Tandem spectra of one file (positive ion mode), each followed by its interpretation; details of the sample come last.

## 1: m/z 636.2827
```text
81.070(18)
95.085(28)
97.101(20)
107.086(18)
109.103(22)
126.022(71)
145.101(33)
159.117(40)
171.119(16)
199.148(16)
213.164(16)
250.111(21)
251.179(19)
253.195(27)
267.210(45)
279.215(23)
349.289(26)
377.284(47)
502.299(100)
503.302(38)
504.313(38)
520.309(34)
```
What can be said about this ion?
Small ions: 159.117 C12H15+, 145.101 C11H13+, 107.086 C8H11+, 97.101 C7H13+, 95.085 C7H11+, 81.070 C6H9+. Candidate ion formulas, none certain: C32H46NO10S+ (score 0.13, explains 96%). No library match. Eluted at 4.6 min.

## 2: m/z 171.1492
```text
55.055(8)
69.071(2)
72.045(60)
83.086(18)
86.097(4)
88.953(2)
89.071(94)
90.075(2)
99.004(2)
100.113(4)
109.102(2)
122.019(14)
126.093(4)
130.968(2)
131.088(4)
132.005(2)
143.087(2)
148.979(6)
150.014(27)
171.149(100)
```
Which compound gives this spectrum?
[M+H]+ of C9H18N2O; best candidate, uncertain: 3-Cyclohexyl-1,1-dimethylurea, CN(C)C(=O)NC1CCCCC1. Confidence 0.62. Eluted at 4.7 min.
Assigned peaks: 55.055 C4H7+; 72.045 C3H6NO+; 83.086 C6H11+; 86.097 C5H12N+; 89.071 C3H9N2O+; 171.149 precursor
Structure candidates for C9H18N2O [M+H]+, most likely first: 3-Cyclohexyl-1,1-dimethylurea, CN(C)C(=O)NC1CCCCC1 (62%); none of these (38%)

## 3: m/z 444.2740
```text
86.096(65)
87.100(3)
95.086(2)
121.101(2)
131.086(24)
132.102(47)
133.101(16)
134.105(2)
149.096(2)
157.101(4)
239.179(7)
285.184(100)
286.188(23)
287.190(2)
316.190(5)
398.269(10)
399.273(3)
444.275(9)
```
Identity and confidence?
Ion C26H38NO5+, likely [M+H]+ of C26H37NO5; structure open. Likely class: Prenol lipids. Confidence 0.87. Eluted at 4.8 min.
Assigned peaks: 86.096 C5H12N+; 131.086 C10H11+; 132.102 C6H14NO2+; 133.101 C10H13+; 157.101 C12H13+; 239.179 C18H23+; 285.184 C19H25O2+; 316.190 C19H26NO3+; 398.269 C25H36NO3+; 444.275 precursor
Structure candidates for C26H37NO5 [M+H]+, most likely first: CCC(C)C(NC(=O)C(C)c1ccc2c(c1)CCC1C(C)(C(=O)O)CCCC21C)C(=O)O (in silico) (10%); none of these (90%)

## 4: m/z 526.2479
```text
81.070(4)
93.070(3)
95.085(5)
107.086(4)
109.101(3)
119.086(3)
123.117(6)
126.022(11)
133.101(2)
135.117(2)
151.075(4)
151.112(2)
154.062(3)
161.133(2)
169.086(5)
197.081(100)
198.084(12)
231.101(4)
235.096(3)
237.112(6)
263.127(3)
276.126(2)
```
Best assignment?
Small ions: 123.117 C9H15+, 95.085 C7H11+. No formula scored well. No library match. Eluted at 4.7 min.

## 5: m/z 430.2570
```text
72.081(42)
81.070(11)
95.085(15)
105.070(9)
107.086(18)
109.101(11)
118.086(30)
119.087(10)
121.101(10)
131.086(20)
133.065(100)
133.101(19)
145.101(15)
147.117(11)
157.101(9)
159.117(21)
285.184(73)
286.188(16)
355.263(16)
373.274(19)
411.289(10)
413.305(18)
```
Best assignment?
Ion C25H36NO5+, likely [M+H]+ of C25H35NO5; structure open. Confidence 0.82. Eluted at 4.6 min.
Assigned peaks: 72.081 C4H10N+; 81.070 C6H9+; 95.085 C7H11+; 105.070 C8H9+; 107.086 C8H11+; 109.101 C8H13+; 118.086 C5H12NO2+; 121.101 C9H13+; 131.086 C10H11+; 133.065 C9H9O+; 133.101 C10H13+; 145.101 C11H13+; 147.117 C11H15+; 157.101 C12H13+; 159.117 C12H15+; 285.184 C19H25O2+; 355.263 C24H35O2+

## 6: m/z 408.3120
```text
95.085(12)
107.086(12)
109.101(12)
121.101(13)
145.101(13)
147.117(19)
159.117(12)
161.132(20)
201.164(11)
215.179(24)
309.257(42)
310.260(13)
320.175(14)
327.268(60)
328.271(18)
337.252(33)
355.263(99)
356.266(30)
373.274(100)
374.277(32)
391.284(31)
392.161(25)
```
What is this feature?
[M+NH4]+ of C24H38O4; best candidate, uncertain: 12-Ketolithocholic acid, CC(CCC(=O)O)C1CCC2C3CCC4CC(O)CCC4(C)C3CC(=O)C12C. Likely class: Steroids and steroid derivatives. Confidence 0.56. Eluted at 4.7 min.
Assigned peaks: 95.085 C7H11+; 107.086 C8H11+; 109.101 C8H13+; 121.101 C9H13+; 145.101 C11H13+; 147.117 C11H15+; 159.117 C12H15+; 161.132 C12H17+; 201.164 C15H21+; 215.179 C16H23+; 309.257 C23H33+; 327.268 C23H35O+; 337.252 C24H33O+; 355.263 C24H35O2+; 373.274 C24H37O3+; 391.284 C24H39O4+
Structure candidates for C24H38O4 [M+NH4]+, most likely first: 12-Ketolithocholic acid, CC(CCC(=O)O)C1CCC2C3CCC4CC(O)CCC4(C)C3CC(=O)C12C (56%); 7beta-Hydroxy-12-oxo-5beta-cholan-24-oic Acid, CC(CCC(=O)O)C1CCC2C3C(O)CC4CCCCC4(C)C3CC(=O)C12C (7%); 3a,7k-chenodeoxy-cholic-acid, CC(CCC(=O)O)C1CCC2C3C(=O)CC4CC(O)CCC4(C)C3CCC12C (6%); none of these (31%)

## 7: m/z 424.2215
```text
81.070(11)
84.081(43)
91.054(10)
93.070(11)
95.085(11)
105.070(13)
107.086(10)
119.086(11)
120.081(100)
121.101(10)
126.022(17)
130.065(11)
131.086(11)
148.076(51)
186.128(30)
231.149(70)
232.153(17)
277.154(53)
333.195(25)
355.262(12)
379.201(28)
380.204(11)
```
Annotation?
Ion C24H30N3O4+, likely [M+H]+ of C24H29N3O4; structure open. Likely class: Carboxylic acids and derivatives. Confidence 0.74. Eluted at 4.6 min.
Assigned peaks: 81.070 C6H9+; 84.081 C5H10N+; 91.054 C7H7+; 93.070 C7H9+; 95.085 C7H11+; 105.070 C8H9+; 107.086 C8H11+; 119.086 C9H11+; 120.081 C8H10N+; 121.101 C9H13+; 130.065 C9H8N+; 131.086 C10H11+; 148.076 C9H10NO+; 186.128 C13H16N+; 231.149 C14H19N2O+; 277.154 C15H21N2O3+; 333.195 C22H25N2O+; 379.201 C23H27N2O3+

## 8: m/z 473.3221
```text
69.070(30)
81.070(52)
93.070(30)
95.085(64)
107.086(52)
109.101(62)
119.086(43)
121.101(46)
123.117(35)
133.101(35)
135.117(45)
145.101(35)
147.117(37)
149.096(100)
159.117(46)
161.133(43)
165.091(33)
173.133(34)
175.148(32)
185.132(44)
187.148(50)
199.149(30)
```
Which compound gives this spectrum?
Ion C29H45O5+, likely [M+H]+ of C29H44O5; structure open. Confidence 0.86. Eluted at 4.6 min.
Assigned peaks: 69.070 C5H9+; 81.070 C6H9+; 93.070 C7H9+; 95.085 C7H11+; 107.086 C8H11+; 109.101 C8H13+; 119.086 C9H11+; 121.101 C9H13+; 123.117 C9H15+; 133.101 C10H13+; 135.117 C10H15+; 145.101 C11H13+; 147.117 C11H15+; 149.096 C10H13O+; 159.117 C12H15+; 161.133 C12H17+; 165.091 C10H13O2+; 173.133 C13H17+; 175.148 C13H19+; 185.132 C14H17+; 187.148 C14H19+; 199.149 C15H19+

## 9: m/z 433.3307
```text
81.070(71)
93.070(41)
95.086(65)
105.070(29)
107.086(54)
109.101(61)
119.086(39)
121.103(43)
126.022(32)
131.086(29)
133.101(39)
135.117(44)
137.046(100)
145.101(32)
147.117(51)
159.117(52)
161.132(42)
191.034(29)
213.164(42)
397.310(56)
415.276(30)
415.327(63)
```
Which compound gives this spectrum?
Ion formula C27H45O4+; adduct and structure open. Confidence 1.00. Eluted at 4.6 min.
Assigned peaks: 81.070 C6H9+; 93.070 C7H9+; 95.086 C7H11+; 105.070 C8H9+; 107.086 C8H11+; 109.101 C8H13+; 119.086 C9H11+; 131.086 C10H11+; 133.101 C10H13+; 135.117 C10H15+; 145.101 C11H13+; 147.117 C11H15+; 159.117 C12H15+; 161.132 C12H17+; 213.164 C16H21+; 397.310 C27H41O2+
Structure candidates for C27H46O5 [M+H-H2O]+, most likely first: 1beta,3alpha,7alpha-trihydroxy-5beta-cholestan-26-oic acid, CC(CCCC(C)C1CCC2C3C(O)CC4CC(O)CC(O)C4(C)C3CCC12C)C(=O)O (10%); none of these (90%)

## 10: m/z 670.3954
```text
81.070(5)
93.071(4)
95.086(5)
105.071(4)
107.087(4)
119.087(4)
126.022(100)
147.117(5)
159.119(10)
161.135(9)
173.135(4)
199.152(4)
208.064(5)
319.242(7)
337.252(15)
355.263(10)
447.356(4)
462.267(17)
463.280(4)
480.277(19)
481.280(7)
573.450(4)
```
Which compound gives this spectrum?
Tentative composition C35H60NO9S+. Confidence 0.72. Eluted at 4.6 min.
Assigned peaks: 81.070 C6H9+; 95.086 C7H11+; 126.022 C2H8NO3S+; 147.117 C11H15+; 173.135 C10H21S+; 199.152 C12H23S+; 208.064 C7H14NO4S+; 319.242 C24H31+; 337.252 C24H33O+; 355.263 C24H35O2+; 480.277 C26H42NO5S+

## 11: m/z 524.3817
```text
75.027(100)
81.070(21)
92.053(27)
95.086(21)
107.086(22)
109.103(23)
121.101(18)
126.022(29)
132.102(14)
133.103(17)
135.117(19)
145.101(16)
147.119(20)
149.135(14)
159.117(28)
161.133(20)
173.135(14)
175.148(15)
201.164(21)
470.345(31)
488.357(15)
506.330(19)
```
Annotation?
Small ions: 161.133 C12H17+, 159.117 C12H15+, 145.101 C11H13+, 135.117 C10H15+, 121.101 C9H13+, 107.086 C8H11+, 95.086 C7H11+, 81.070 C6H9+. No formula scored well. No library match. Eluted at 4.8 min.

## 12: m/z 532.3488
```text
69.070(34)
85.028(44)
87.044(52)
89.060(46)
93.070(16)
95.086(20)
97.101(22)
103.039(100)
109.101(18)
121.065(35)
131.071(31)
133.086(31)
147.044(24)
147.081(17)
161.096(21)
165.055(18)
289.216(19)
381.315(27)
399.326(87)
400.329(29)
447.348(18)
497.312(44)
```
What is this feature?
Precursor loses H2O + NH3 to 497.312. Small ions: 109.101 C8H13+, 103.039 C4H7O3+, 97.101 C7H13+, 95.086 C7H11+, 93.070 C7H9+, 89.060 C4H9O2+, 87.044 C4H7O2+, 85.028 C4H5O2+, 69.070 C5H9+. Commonly read as 89.060 (polyethylene glycol unit), though other structures fit. No formula scored well. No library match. Eluted at 4.6 min.

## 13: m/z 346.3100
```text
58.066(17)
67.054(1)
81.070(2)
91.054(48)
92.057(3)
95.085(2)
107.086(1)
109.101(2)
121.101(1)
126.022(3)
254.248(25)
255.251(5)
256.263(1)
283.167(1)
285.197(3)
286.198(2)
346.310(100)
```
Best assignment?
[M]+ of C23H40NO; a weak lead is CC(=O)CCCCCCCCCCCC[N+](C)(C)Cc1ccccc1 or something close to it. Likely class: Benzene and substituted derivatives. Confidence 0.69. Eluted at 4.6 min.
Assigned peaks: 58.066 C3H8N+; 81.070 C6H9+; 91.054 C7H7+; 95.085 C7H11+; 254.248 C16H32NO+; 346.310 precursor
Structure candidates for C23H40NO [M]+, most likely first: CC(=O)CCCCCCCCCCCC[N+](C)(C)Cc1ccccc1 (69%); none of these (31%)

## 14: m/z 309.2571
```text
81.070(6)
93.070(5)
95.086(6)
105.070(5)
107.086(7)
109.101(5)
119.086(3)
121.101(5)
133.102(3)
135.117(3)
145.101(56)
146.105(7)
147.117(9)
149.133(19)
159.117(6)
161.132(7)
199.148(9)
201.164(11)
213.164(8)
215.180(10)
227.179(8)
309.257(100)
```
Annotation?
Tentative composition C23H33+. Possibly formed in the source. Confidence 0.90. Eluted at 4.8 min.
Assigned peaks: 81.070 C6H9+; 93.070 C7H9+; 95.086 C7H11+; 105.070 C8H9+; 107.086 C8H11+; 109.101 C8H13+; 119.086 C9H11+; 121.101 C9H13+; 133.102 C10H13+; 135.117 C10H15+; 145.101 C11H13+; 147.117 C11H15+; 149.133 C11H17+; 159.117 C12H15+; 161.132 C12H17+; 199.148 C15H19+; 201.164 C15H21+; 213.164 C16H21+; 215.180 C16H23+; 227.179 C17H23+; 309.257 precursor

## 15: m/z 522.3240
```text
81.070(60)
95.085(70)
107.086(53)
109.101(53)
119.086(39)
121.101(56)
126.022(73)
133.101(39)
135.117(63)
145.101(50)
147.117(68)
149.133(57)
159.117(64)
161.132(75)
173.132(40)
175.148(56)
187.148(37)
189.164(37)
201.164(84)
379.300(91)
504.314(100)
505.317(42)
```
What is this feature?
Tentative composition C29H48NO5S+. Confidence 0.76. Eluted at 4.7 min.
Assigned peaks: 81.070 C6H9+; 95.085 C7H11+; 107.086 C8H11+; 109.101 C8H13+; 119.086 C9H11+; 121.101 C9H13+; 126.022 C2H8NO3S+; 133.101 C10H13+; 135.117 C10H15+; 145.101 C11H13+; 147.117 C11H15+; 149.133 C11H17+; 159.117 C12H15+; 161.132 C12H17+; 173.132 C13H17+; 175.148 C13H19+; 187.148 C14H19+; 189.164 C14H21+; 201.164 C15H21+; 379.300 C27H39O+; 504.314 C29H46NO4S+

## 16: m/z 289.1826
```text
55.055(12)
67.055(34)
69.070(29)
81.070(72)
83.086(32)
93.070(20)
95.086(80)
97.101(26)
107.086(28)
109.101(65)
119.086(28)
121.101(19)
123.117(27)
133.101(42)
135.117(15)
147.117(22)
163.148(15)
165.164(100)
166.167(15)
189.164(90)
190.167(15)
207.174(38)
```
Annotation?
Candidate ion formulas, none certain: C15H29O3S+ (score 0.63, explains 97%). Under C15H29O3S+: fragments: 207.174 C14H23O+, 189.164 C14H21+, 165.164 C12H21+, 163.148 C12H19+, 147.117 C11H15+, 135.117 C10H15+, 133.101 C10H13+, 123.117 C9H15+, 121.101 C9H13+, 119.086 C9H11+, 109.101 C8H13+, 107.086 C8H11+, 97.101 C7H13+, 95.086 C7H11+, 93.070 C7H9+, 83.086 C6H11+, 81.070 C6H9+, 69.070 C5H9+, 67.055 C5H7+, 55.055 C4H7+. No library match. Eluted at 4.8 min.

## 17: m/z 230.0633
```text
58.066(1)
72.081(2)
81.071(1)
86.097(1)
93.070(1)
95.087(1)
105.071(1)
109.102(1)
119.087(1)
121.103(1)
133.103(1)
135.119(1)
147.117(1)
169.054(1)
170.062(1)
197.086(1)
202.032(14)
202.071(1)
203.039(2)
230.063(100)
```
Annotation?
Ion C13H12NOS+, likely [M+H]+ of C13H11NOS; structure open. Confidence 0.76. Eluted at 4.7 min.
Assigned peaks: 105.071 C8H9+; 202.032 C11H8NOS+; 203.039 C11H9NOS+•; 230.063 precursor
Structure candidates for C13H11NOS [M+H]+, most likely first: CCN1C(=O)c2cccc3c(S)ccc1c23 (in silico) (19%); none of these (81%)

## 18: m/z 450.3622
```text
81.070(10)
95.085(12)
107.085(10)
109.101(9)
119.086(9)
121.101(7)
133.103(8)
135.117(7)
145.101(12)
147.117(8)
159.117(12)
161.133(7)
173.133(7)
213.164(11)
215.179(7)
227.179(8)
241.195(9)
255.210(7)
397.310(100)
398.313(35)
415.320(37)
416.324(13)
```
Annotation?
Small ions: 173.133 C13H17+, 161.133 C12H17+, 159.117 C12H15+, 147.117 C11H15+, 145.101 C11H13+, 135.117 C10H15+, 121.101 C9H13+, 119.086 C9H11+, 109.101 C8H13+, 107.085 C8H11+, 95.085 C7H11+, 81.070 C6H9+. No formula scored well. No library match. Eluted at 4.6 min.

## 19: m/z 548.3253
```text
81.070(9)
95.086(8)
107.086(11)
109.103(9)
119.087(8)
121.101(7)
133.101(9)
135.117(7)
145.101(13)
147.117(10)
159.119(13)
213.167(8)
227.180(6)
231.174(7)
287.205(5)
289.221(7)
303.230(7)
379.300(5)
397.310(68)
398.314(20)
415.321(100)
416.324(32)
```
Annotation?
Ion C27H50NO8S+, likely [M+NH4]+ of C27H46O8S; structure open. Eluted at 4.7 min.

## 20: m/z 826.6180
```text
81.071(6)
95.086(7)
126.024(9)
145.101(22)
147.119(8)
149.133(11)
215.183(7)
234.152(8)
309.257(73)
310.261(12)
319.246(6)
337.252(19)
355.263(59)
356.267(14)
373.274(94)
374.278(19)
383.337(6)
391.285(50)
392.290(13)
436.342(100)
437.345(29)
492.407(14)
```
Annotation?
Tentative composition C50H84NO8+. Another ion of the same compound would help confirm this. Confidence 0.58. Eluted at 4.8 min.
Assigned peaks: 81.071 C6H9+; 95.086 C7H11+; 145.101 C11H13+; 149.133 C11H17+; 309.257 C23H33+; 319.246 C17H35O5+; 337.252 C24H33O+; 355.263 C24H35O2+; 373.274 C24H37O3+; 391.285 C24H39O4+; 436.342 C26H46NO4+; 492.407 C30H54NO4+

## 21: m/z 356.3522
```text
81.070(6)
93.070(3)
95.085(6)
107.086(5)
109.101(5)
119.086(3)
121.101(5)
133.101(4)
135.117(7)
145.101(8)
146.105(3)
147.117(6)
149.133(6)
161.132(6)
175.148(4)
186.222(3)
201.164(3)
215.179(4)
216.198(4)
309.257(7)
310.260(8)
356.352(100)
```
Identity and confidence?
Tentative composition C22H46NO2+. Confidence 0.52. Eluted at 4.8 min.
Assigned peaks: 81.070 C6H9+; 93.070 C7H9+; 95.085 C7H11+; 107.086 C8H11+; 109.101 C8H13+; 119.086 C9H11+; 121.101 C9H13+; 133.101 C10H13+; 135.117 C10H15+; 147.117 C11H15+; 149.133 C11H17+; 161.132 C12H17+; 175.148 C13H19+; 186.222 C12H28N+; 356.352 precursor

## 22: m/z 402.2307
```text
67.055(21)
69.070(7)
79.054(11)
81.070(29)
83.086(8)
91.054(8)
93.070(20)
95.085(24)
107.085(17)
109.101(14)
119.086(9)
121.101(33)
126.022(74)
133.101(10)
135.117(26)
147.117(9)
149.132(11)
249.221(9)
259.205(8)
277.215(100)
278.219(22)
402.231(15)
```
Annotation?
A weak lead: FA 18:3;O amide of taurine, C20H35NO5S, [M+H]+. Confidence 0.62. Eluted at 4.7 min.
Assigned peaks: 67.055 C5H7+; 69.070 C5H9+; 79.054 C6H7+; 81.070 C6H9+; 83.086 C6H11+; 91.054 C7H7+; 93.070 C7H9+; 95.085 C7H11+; 107.085 C8H11+; 109.101 C8H13+; 119.086 C9H11+; 121.101 C9H13+; 126.022 C2H8NO3S+; 133.101 C10H13+; 135.117 C10H15+; 147.117 C11H15+; 149.132 C11H17+; 249.221 C17H29O+; 259.205 C18H27O+; 277.215 C18H29O2+; 402.231 precursor

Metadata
Species: Mus musculus
Acquired on: Q-Exactive
Preparation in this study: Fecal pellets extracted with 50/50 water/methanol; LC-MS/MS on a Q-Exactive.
Setting: On counter
Cage: 4
Material: feces
Treatment: room air control
Dose: 8 weeks
Genotype: LDLR knockout
Extract: 50/50 water/methanol
Latitude and longitude as deposited: 32.84 N, 117.26 W
Time: collection 2
Medium: high-fat diet
Project: Mouse Fecal Metabolites
